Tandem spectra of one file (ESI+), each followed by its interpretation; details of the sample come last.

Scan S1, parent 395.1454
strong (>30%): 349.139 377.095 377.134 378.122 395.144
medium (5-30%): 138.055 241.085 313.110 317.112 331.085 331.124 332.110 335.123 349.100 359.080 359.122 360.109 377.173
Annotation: Losses from the precursor: H2O + NH3 to 360.109. By mass alone: 138.055 C7H8NO2+. No confident formula. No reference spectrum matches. It comes off at 0.7 min.

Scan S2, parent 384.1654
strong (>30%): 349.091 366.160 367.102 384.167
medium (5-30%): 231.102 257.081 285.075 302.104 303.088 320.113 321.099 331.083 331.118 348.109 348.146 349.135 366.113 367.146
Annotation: Losses from the precursor: 2 H2O to 348.146. The ion is C18H26NO8+. A better scan would help confirm this. It comes off at 2.0 min.

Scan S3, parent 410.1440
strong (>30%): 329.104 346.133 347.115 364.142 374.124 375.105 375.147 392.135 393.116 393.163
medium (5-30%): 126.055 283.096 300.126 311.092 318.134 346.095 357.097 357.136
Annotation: Losses from the precursor: H2O to 392.135, 2 H2O to 374.124. By mass alone: 126.055 C6H8NO2+. No confident formula. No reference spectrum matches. It comes off at 3.0 min.

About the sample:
Source given for the study: environmental samples
Instrument: Q Exactive
Preparation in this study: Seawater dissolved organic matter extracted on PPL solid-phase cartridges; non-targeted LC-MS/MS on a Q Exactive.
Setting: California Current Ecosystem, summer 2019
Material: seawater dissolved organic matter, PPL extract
Extract: PPL solid-phase extraction
Project: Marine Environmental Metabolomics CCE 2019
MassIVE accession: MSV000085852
